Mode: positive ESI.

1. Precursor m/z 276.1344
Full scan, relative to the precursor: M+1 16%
# Abundant (over 50%)
188.071 [C11H10NO2+ loss of C3H8N2O] 205.097 [C11H13N2O2+ loss of C3H5NO]
# Less abundant (15 to 50%)
276.135 [precursor]
# Low abundance (up to 15%)
84.081 [C5H10N+ loss of C9H8N2O3] 86.097 [C5H12N+ loss of C9H6N2O3] 99.056 [C4H7N2O+ loss of C10H11NO2] 132.081 [C9H10N+ loss of C5H8N2O3] 146.060 [C9H8NO+ loss of C5H10N2O2] 159.092 [C10H11N2+ loss of C4H7NO3] 187.086 [C11H11N2O+ loss of C3H7NO2] 230.129 [C13H16N3O+ loss of CH2O2] 258.123 [C14H16N3O2+ loss of H2O]
Assignment: [M+H]+ of C14H17N3O3; probably Alanyl-tryptophan, CC(N)C(=O)NC(Cc1c[nH]c2ccccc12)C(=O)O or a near isomer. Likely class: Carboxylic acids and derivatives. (p = 0.73). Eluted at 356 s. Energy setting: 30.
Ranked candidates for C14H17N3O3 [M+H]+: Alanyl-tryptophan, CC(N)C(=O)NC(Cc1c[nH]c2ccccc12)C(=O)O, p=73% | other, p=27%

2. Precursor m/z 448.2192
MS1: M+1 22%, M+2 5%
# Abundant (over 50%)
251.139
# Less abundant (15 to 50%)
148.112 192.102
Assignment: Low-mass fragments fit 148.112 C10H14N+. Eluted at 354 s. Energy setting: 30.

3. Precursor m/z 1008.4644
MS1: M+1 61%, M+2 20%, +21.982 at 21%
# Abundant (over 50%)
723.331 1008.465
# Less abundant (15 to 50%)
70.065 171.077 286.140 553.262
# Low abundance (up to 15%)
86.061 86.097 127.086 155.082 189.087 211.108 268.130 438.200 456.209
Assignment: Low-mass fragments fit 171.077 C7H11N2O3+, 155.082 C7H11N2O2+, 127.086 C6H11N2O+, 86.097 C5H12N+, 86.061 C4H8NO+, 70.065 C4H8N+. Often a marker: 70.065 (proline immonium); isomers are possible. Eluted at 358 s. Energy setting: 30.

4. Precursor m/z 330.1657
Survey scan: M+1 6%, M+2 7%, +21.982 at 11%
# Abundant (over 50%)
86.097 [C5H12N+] 199.071 [C8H11N2O4+ loss of C6H13NO2]
# Less abundant (15 to 50%)
132.102 [C6H14NO2+ loss of C8H10N2O4] 181.061 [C8H9N2O3+ loss of C6H15NO3]
# Low abundance (up to 15%)
70.065 [C4H8N+] 74.060 [C3H8NO+] 84.081 [C5H10N+] 116.071 [C5H10NO2+] 125.035 [C5H5N2O2+] 129.066 [C5H9N2O2+] 129.102 [C6H13N2O+] 157.061 [C6H9N2O3+ loss of C8H15NO3] 284.161 [C13H22N3O4+ loss of CH2O2] 312.156 [C14H22N3O5+ loss of H2O] 330.168 [precursor]
Assignment: Ion formula probably C14H24N3O6+. (p = 0.81). Eluted at 363 s. Energy setting: 30.

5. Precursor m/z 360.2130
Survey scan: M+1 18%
# Abundant (over 50%)
72.081 [C4H10N+] 86.097 [C5H12N+] 118.086 [C5H12NO2+] 197.129 [C10H17N2O2+ loss of C6H13NO4] 215.139 [C10H19N2O3+ loss of C6H11NO3]
# Less abundant (15 to 50%)
129.066 [C5H9N2O2+] 225.124 [C11H17N2O3+ loss of C5H13NO3] 243.134 [C11H19N2O4+ loss of C5H11NO2]
# Low abundance (up to 15%)
84.045 [C4H6NO+] 102.055 [C4H8NO2+] 170.118 [C9H16NO2+ loss of C7H14N2O4] 231.171 [C11H23N2O3+ loss of C5H7NO3] 342.146 342.204 360.211 [precursor]
Assignment: [M+H]+ of C16H29N3O6; a weak lead is Glu-Ile-Val, CCC(C)C(NC(=O)C(N)CCC(=O)O)C(=O)NC(C(=O)O)C(C)C or something close to it. (p = 0.51). Eluted at 362 s. Energy setting: 30.
Ranked candidates for C16H29N3O6 [M+H]+: Glu-Ile-Val, CCC(C)C(NC(=O)C(N)CCC(=O)O)C(=O)NC(C(=O)O)C(C)C, p=18% | Glu-Leu-Val, CC(C)CC(NC(=O)C(N)CCC(=O)O)C(=O)NC(C(=O)O)C(C)C, p=9% | other, p=73%

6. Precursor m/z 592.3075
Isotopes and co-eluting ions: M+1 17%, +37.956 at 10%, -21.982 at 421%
# Abundant (over 50%)
592.307 [precursor]
# Less abundant (15 to 50%)
493.239 [C20H34N6NaO7+ loss of C5H9NO]
# Low abundance (up to 15%)
70.065 [C4H8N+] 72.081 [C4H10N+] 84.045 [C4H6NO+] 84.081 [C5H10N+] 86.097 [C5H12N+] 116.071 [C5H10NO2+] 129.066 [C5H9N2O2+] 129.102 [C6H13N2O+] 208.805 213.122 [C8H18N2NaO3+] 237.861 279.142 307.138 325.148 350.180 396.186 [C15H27N5NaO6+ loss of C10H16N2O2]
Assignment: Ion formula probably C25H43N7NaO8+. (p = 0.59). Eluted at 355 s. Energy setting: 30.

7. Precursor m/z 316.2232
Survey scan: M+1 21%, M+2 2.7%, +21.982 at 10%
# Abundant (over 50%)
72.081 [C4H10N+] 171.149 [C9H19N2O+ loss of C6H11NO3] 199.144 [C10H19N2O2+ loss of C5H11NO2]
# Less abundant (15 to 50%)
86.097 [C5H12N+] 199.179
# Low abundance (up to 15%)
116.071 [C5H10NO2+] 217.155 [C10H21N2O3+ loss of C5H9NO] 227.176 [C12H23N2O2+ loss of C3H7NO2]
Assignment: [M+H]+ of C15H29N3O4; probably CC(C)C(N)C(=O)NC(C(=O)NC(C(=O)O)C(C)C)C(C)C or a near isomer. (p = 0.71). Eluted at 357 s. Energy setting: 30.
Ranked candidates for C15H29N3O4 [M+H]+: CC(C)C(N)C(=O)NC(C(=O)NC(C(=O)O)C(C)C)C(C)C, p=71% | other, p=29%

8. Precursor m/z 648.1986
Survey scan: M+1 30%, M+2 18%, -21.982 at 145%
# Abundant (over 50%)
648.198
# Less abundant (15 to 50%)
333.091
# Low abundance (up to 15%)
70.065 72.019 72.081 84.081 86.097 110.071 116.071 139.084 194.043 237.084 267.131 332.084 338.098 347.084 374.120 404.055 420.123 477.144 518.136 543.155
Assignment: Low-mass fragments fit 116.071 C5H10NO2+, 110.071 C5H8N3+, 86.097 C5H12N+, 84.081 C5H10N+, 72.081 C4H10N+, 70.065 C4H8N+. Often a marker: 84.081 (lysine or pipecolate immonium), 70.065 (proline immonium); isomers are possible. Tentative formulas, best first: C22H35N5NaO16+, score 0.12. Eluted at 359 s. Energy setting: 30.

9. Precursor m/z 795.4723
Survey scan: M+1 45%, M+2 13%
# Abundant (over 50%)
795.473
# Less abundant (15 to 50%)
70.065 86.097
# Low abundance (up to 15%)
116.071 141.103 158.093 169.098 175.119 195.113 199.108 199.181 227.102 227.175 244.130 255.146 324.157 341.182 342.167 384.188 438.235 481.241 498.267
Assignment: Low-mass fragments fit 169.098 C8H13N2O2+, 158.093 C6H12N3O2+, 141.103 C7H13N2O+, 116.071 C5H10NO2+, 86.097 C5H12N+, 70.065 C4H8N+. Often a marker: 86.097 (leucine or isoleucine immonium), 70.065 (proline immonium); isomers are possible. Eluted at 364 s. Energy setting: 30.

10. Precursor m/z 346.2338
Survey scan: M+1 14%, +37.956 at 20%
# Abundant (over 50%)
86.097 [C5H12N+]
# Less abundant (15 to 50%)
72.081 [C4H10N+] 199.181 [C11H23N2O+ loss of C5H9NO4] 227.176 [C12H23N2O2+ loss of C4H9NO3]
# Low abundance (up to 15%)
70.065 [C4H8N+] 84.081 [C5H10N+] 215.139 [C10H19N2O3+ loss of C6H13NO2] 233.149 [C10H21N2O4+ loss of C6H11NO] 328.223 [C16H30N3O4+ loss of H2O]
Assignment: [M+H]+ of C16H31N3O5; a weak lead is Leu-Leu-Thr, CC(C)CC(N)C(=O)NC(CC(C)C)C(=O)NC(C(=O)O)C(C)O or something close to it. (p = 0.50). Eluted at 363 s. Energy setting: 30.

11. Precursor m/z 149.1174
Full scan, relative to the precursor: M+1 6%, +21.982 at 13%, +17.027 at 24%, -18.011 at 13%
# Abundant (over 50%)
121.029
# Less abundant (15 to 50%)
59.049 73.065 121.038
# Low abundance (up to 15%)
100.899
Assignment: Ion C7H17O3+, likely [M+H]+ of C7H16O3; structure open. Eluted at 360 s. Energy setting: 30.

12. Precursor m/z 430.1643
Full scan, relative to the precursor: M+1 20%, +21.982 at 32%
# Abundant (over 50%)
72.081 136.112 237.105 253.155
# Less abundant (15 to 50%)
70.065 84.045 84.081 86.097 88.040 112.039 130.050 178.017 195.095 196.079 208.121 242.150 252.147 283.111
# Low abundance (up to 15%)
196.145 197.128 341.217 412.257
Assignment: Low-mass fragments fit 136.112 C9H14N+, 130.050 C5H8NO3+, 112.039 C5H6NO2+, 88.040 C3H6NO2+, 86.097 C5H12N+, 84.081 C5H10N+, 84.045 C4H6NO+, 72.081 C4H10N+, 70.065 C4H8N+. Often a marker: 86.097 (leucine or isoleucine immonium), 84.081 (lysine or pipecolate immonium), 84.045 (glutamate or glutamine fragment); isomers are possible. Tentative formulas, best first: C18H28N3O7S+, score 0.46. Eluted at 366 s. Energy setting: 30.

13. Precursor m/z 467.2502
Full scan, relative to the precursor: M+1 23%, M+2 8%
# Abundant (over 50%)
467.252 [precursor]
# Less abundant (15 to 50%)
155.118 [C8H15N2O+] 201.124 [C9H17N2O3+] 269.150 [C13H21N2O4+ loss of C9H14N2O3]
# Low abundance (up to 15%)
51.915 70.065 [C4H8N+] 72.081 [C4H10N+] 84.081 [C5H10N+] 86.097 [C5H12N+] 113.107 [C6H13N2+] 116.071 [C5H10NO2+] 120.081 [C8H10N+] 128.071 [C6H10NO2+] 130.086 [C6H12NO2+] 136.076 [C8H10NO+] 142.087 [C7H12NO2+] 164.107 [C10H14NO+] 227.139 [C11H19N2O3+] 362.207 [C19H28N3O4+ loss of C3H7NO3] 374.712 375.214 [C17H31N2O7+ loss of C5H4N2] 449.241 [C22H33N4O6+ loss of H2O]
Assignment: Ion formula probably C22H35N4O7+. This spectrum alone may not be enough to confirm it. (p = 0.75). Eluted at 358 s. Energy setting: 30.
Ranked candidates for C22H34N4O7 [M+H]+: CC(C)CC(NC(=O)C(NC(=O)C(N)Cc1ccccc1)C(C)O)C(=O)NC(CO)C(=O)O (in silico), p=8% | CCC(C)C(NC(=O)C(NC(=O)C(N)Cc1ccccc1)C(C)O)C(=O)NC(CO)C(=O)O (in silico), p=3% | other, p=89%

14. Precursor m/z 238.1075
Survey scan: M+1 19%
# Abundant (over 50%)
121.065 [C8H9O+ from *CCc1ccc(O)cc1] 220.097 [C12H14NO3+ loss of H2O]
# Low abundance (up to 15%)
238.107 [precursor]
Assignment: Likely 4-[2-(4-hydroxyphenyl)ethylamino]-4-oxobutanoic acid, O=C(O)CCC(=O)NCCc1ccc(O)cc1 (C12H15NO4, [M+H]+). (p = 0.76). Eluted at 363 s. Energy setting: 30.
Ranked candidates for C12H15NO4 [M+H]+: 4-[2-(4-hydroxyphenyl)ethylamino]-4-oxobutanoic acid, O=C(O)CCC(=O)NCCc1ccc(O)cc1, p=76% | other, p=24%

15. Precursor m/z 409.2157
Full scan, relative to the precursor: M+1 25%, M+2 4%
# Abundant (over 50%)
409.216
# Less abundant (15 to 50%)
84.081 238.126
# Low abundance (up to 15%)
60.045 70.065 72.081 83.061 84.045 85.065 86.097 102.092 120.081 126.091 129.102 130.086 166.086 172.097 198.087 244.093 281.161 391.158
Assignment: Tentative formulas, best first: C21H33N2O4S+, score 0.83. Top candidate: [M+H]+ of C21H32N2O4S. If C21H33N2O4S+: peaks explained: 238.126 C13H20NOS+, 172.097 C8H14NO3+, 166.086 C9H12NO2+, 130.086 C6H12NO2+, 129.102 C6H13N2O+, 126.091 C7H12NO+, 120.081 C8H10N+, 102.092 C5H12NO+, 86.097 C5H12N+, 85.065 C5H9O+, 84.081 C5H10N+, 84.045 C4H6NO+, 83.061 C4H7N2+, 72.081 C4H10N+, 70.065 C4H8N+, 60.045 C2H6NO+. Eluted at 365 s. Energy setting: 30.

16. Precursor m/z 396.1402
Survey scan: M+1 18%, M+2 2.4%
# Abundant (over 50%)
120.081 [C8H10N+] 166.086 [C9H12NO2+] 231.061 [C8H11N2O6+ loss of C9H11NO2]
# Less abundant (15 to 50%)
70.029 [C3H4NO+] 88.040 [C3H6NO2+] 158.045 [C6H8NO4+] 185.056 [C7H9N2O4+] 203.066 [C7H11N2O5+ loss of C10H11NO3] 281.113 [C13H17N2O5+ loss of C4H5NO3] 396.139 [precursor]
# Low abundance (up to 15%)
70.065 [C4H8N+] 84.081 [C5H10N+] 86.097 [C5H12N+] 130.050 [C5H8NO3+] 157.061 [C6H9N2O3+] 159.076 [C6H11N2O3+] 200.071 [C12H10NO2+ loss of C5H12N2O6] 235.108 [C12H15N2O3+ loss of C5H7NO5] 314.113 332.124 [C16H18N3O5+ loss of CH2O2 + H2O] 360.118 378.128
Assignment: [M+H]+ of C17H21N3O8; a weak lead is Asp-Asp-Phe, NC(CC(=O)O)C(=O)NC(CC(=O)O)C(=O)NC(Cc1ccccc1)C(=O)O or something close to it. (p = 0.51). Eluted at 365 s. Energy setting: 30.
Ranked candidates for C17H21N3O8 [M+H]+: NC(CC(=O)NC(CC(=O)O)C(=O)NC(Cc1ccccc1)C(=O)O)C(=O)O, p=20% | Asp-Asp-Phe, NC(CC(=O)O)C(=O)NC(CC(=O)O)C(=O)NC(Cc1ccccc1)C(=O)O, p=16% | other, p=64%

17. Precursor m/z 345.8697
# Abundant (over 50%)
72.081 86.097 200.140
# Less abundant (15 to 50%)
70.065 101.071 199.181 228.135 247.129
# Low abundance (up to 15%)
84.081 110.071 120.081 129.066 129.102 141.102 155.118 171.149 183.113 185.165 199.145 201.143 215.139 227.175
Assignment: Low-mass fragments fit 141.102 C7H13N2O+, 129.102 C6H13N2O+, 129.066 C5H9N2O2+, 120.081 C8H10N+, 110.071 C5H8N3+, 101.071 C4H9N2O+, 86.097 C5H12N+, 84.081 C5H10N+, 72.081 C4H10N+, 70.065 C4H8N+. Often a marker: 86.097 (leucine or isoleucine immonium), 70.065 (proline immonium); isomers are possible. The spectrum may be mixed. Eluted at 361 s. Energy setting: 30.

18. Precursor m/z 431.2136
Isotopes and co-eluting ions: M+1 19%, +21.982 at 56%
# Abundant (over 50%)
84.081 [C5H10N+] 86.097 [C5H12N+] 221.129 [C12H17N2O2+] 326.171 [C15H24N3O5+ loss of C3H7NO3]
# Less abundant (15 to 50%)
70.065 [C4H8N+] 72.081 [C4H10N+] 284.161 [C13H22N3O4+ loss of C5H9NO4] 413.206
# Low abundance (up to 15%)
84.045 [C4H6NO+] 102.055 [C4H8NO2+] 116.071 [C5H10NO2+] 128.071 [C6H10NO2+] 129.102 [C6H13N2O+] 130.087 [C6H12NO2+] 187.071 [C7H11N2O4+] 199.180 [C11H23N2O+] 227.176 [C12H23N2O2+] 229.119 [C10H17N2O4+] 298.140 [C13H20N3O5+ loss of C5H11NO3] 308.159 389.202 431.214 [precursor]
Assignment: Ion C18H31N4O8+, likely [M+H]+ of C18H30N4O8; structure open. (p = 0.85). Eluted at 355 s. Energy setting: 30.

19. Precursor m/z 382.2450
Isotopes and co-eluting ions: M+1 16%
# Abundant (over 50%)
110.071 [C5H8N3+] 223.155 [C11H19N4O+ loss of C7H13NO3] 251.150 [C12H19N4O2+ loss of C6H13NO2] 382.245 [precursor]
# Less abundant (15 to 50%)
86.097 [C5H12N+] 178.134 [C10H16N3+]
# Low abundance (up to 15%)
70.065 [C4H8N+] 72.081 [C4H10N+] 84.081 [C5H10N+] 138.066 [C6H8N3O+] 208.104 [C5H14N5O4+ loss of C13H18] 245.186 [C12H25N2O3+ loss of C6H7N3O] 283.127
Assignment: [M+H]+ of C18H31N5O4; a weak lead is CCC(C)C(NC(=O)C(NC(=O)C(N)Cc1cnc[nH]1)C(C)CC)C(=O)O or something close to it. Likely class: Polypeptides. (p = 0.52). Eluted at 362 s. Energy setting: 30.
Ranked candidates for C18H31N5O4 [M+H]+: CC(C)CC(NC(=O)C(CC(C)C)NC(=O)C(N)Cc1cnc[nH]1)C(=O)O, p=16% | CCC(C)C(NC(=O)C(CC(C)C)NC(=O)C(N)Cc1cnc[nH]1)C(=O)O, p=8% | CCC(C)C(NC(=O)C(NC(=O)C(N)Cc1cnc[nH]1)C(C)CC)C(=O)O, p=8% | CCC(C)C(NC(=O)C(N)Cc1cnc[nH]1)C(=O)NC(CC(C)C)C(=O)O, p=6% | other, p=62%

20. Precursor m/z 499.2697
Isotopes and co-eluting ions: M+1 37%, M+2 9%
# Abundant (over 50%)
110.071 [C5H8N3+] 209.140 [C10H17N4O+] 237.135 [C11H17N4O2+] 499.272 [precursor]
# Less abundant (15 to 50%)
70.065 [C4H8N+] 86.097 [C5H12N+] 164.118 [C9H14N3+] 332.208 [C17H26N5O2+ loss of C5H13NO3S] 350.219 [C17H28N5O3+ loss of C5H11NO2S]
# Low abundance (up to 15%)
72.081 [C4H10N+] 84.081 [C5H10N+] 116.071 [C5H10NO2+] 129.102 [C6H13N2O+] 138.066 [C6H8N3O+] 185.166 192.113 [C10H14N3O+]
Assignment: Ion C22H39N6O5S+, likely [M+H]+ of C22H38N6O5S; structure open. (p = 0.77). Eluted at 356 s. Energy setting: 30.

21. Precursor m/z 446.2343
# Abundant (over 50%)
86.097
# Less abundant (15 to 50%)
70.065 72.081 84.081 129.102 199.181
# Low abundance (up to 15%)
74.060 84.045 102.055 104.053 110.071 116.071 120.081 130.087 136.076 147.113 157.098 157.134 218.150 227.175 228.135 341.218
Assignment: Low-mass fragments fit 157.134 C8H17N2O+, 157.098 C7H13N2O2+, 147.113 C6H15N2O2+, 136.076 C8H10NO+, 130.087 C6H12NO2+, 129.102 C6H13N2O+, 120.081 C8H10N+, 116.071 C5H10NO2+, 110.071 C5H8N3+, 102.055 C4H8NO2+, 86.097 C5H12N+, 84.081 C5H10N+, 84.045 C4H6NO+, 74.060 C3H8NO+, 72.081 C4H10N+, 70.065 C4H8N+. Often a marker: 84.081 (lysine or pipecolate immonium), 70.065 (proline immonium); isomers are possible. The spectrum may be mixed. Eluted at 355 s. Energy setting: 30.

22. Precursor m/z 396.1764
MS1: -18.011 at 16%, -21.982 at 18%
# Abundant (over 50%)
203.103 [C8H15N2O4+ loss of C10H11NO3] 231.097 [C9H15N2O5+ loss of C9H11NO2]
# Less abundant (15 to 50%)
70.065 [C4H8N+] 74.060 [C3H8NO+] 84.081 [C5H10N+] 86.097 [C5H12N+] 120.081 [C8H10N+] 140.071 [C7H10NO2+] 166.086 [C9H12NO2+] 168.066 [C8H10NO3+]
# Low abundance (up to 15%)
56.050 [C3H6N+] 72.081 [C4H10N+] 84.045 [C4H6NO+] 101.071 [C4H9N2O+] 102.055 [C4H8NO2+] 116.070 [C5H10NO2+] 129.102 [C6H13N2O+] 130.086 [C6H12NO2+] 158.081 [C7H12NO3+] 159.076 [C6H11N2O3+] 185.092 [C8H13N2O3+] 277.118 [C14H17N2O4+ loss of C4H9NO3]
Assignment: [M+H]+ of C18H25N3O7; a weak lead is Thr-Glu-Phe, CC(O)C(N)C(=O)NC(CCC(=O)O)C(=O)NC(Cc1ccccc1)C(=O)O or something close to it. (p = 0.51). Eluted at 355 s. Energy setting: 30.
Ranked candidates for C18H25N3O7 [M+H]+: Thr-Glu-Phe, CC(O)C(N)C(=O)NC(CCC(=O)O)C(=O)NC(Cc1ccccc1)C(=O)O, p=51% | Glu-Thr-Phe, CC(O)C(NC(=O)C(N)CCC(=O)O)C(=O)NC(Cc1ccccc1)C(=O)O, p=6% | other, p=43%

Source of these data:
MS platform: Thermo Q Exactive Orbitrap
Run details: run type: pooled QC; material: Feces; chromatography: Reversed phase; Thermo Hypersil GOLD aQ (100 x 2.1mm,1.9um)
Study: An anaerobic pathogen operates oxidative metabolism to colonize the inflamed intestine
